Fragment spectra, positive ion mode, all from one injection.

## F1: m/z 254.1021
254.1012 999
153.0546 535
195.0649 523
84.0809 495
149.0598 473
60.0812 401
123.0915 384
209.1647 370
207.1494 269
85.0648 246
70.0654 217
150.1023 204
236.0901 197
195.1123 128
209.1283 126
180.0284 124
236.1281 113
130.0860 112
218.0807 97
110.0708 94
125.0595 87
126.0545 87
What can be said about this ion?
Ion formula probably C12H16NO5+. Retention 0.5 min.
Peaks:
m/z 254.1012 precursor
m/z 218.0807 C12H12NO3+
m/z 195.0649 C10H11O4+
m/z 180.0284 C8H6NO4+
m/z 153.0546 C8H9O3+
m/z 149.0598 C9H9O2+
m/z 130.0860 C6H12NO2+
m/z 126.0545 C6H8NO2+
m/z 125.0595 C7H9O2+
m/z 85.0648 C5H9O+
m/z 84.0809 C5H10N+
m/z 70.0654 C4H8N+
m/z 60.0812 C3H10N+
Possible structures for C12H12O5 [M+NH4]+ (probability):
0.10 (3-acetyl-5-acetyloxyphenyl) acetate, CC(=O)Oc1cc(OC(C)=O)cc(C(C)=O)c1
0.90 none of these

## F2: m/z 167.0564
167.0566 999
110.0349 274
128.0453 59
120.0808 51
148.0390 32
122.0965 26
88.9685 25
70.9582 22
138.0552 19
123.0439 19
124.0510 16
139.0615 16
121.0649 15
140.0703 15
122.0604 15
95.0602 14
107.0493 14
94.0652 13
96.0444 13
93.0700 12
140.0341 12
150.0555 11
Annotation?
Ranked ion formulas (unconfirmed): C6H7N4O2+ (score 0.58, explains 39%). The first would be C6H6N4O2 as [M+H]+. Under C6H7N4O2+: main product ions: 139.0615 C5H7N4O+, 128.0453 C4H6N3O2+, 124.0510 C5H6N3O+, 110.0349 C4H4N3O+, 96.0444 C5H6NO+, 95.0602 C5H7N2+. Retention 0.5 min.

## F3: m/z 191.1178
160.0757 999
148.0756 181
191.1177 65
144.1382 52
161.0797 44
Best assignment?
[M+H]+ of C11H14N2O, probably N-Methylserotonin, CNCCc1c[nH]c2ccc(O)cc12. Likely class: Indoles and derivatives. Retention 0.5 min.
Peaks:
m/z 191.1177 precursor
m/z 160.0757 C10H10NO+
m/z 148.0756 C9H10NO+
Possible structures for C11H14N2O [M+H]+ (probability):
0.77 N-Methylserotonin, CNCCc1c[nH]c2ccc(O)cc12
0.23 none of these

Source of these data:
Organism or sample type: Homo sapiens
MS platform: Q Exactive
Method: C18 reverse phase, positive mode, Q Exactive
Extract: ethanol-water (9:1)
Treatment: sleep restriction/sleep loss
Material: stool
Time: visit 1
Study: ONR Primary - Stool
Tags: metabolomics, GNPS, Humans, Sleep
Accession: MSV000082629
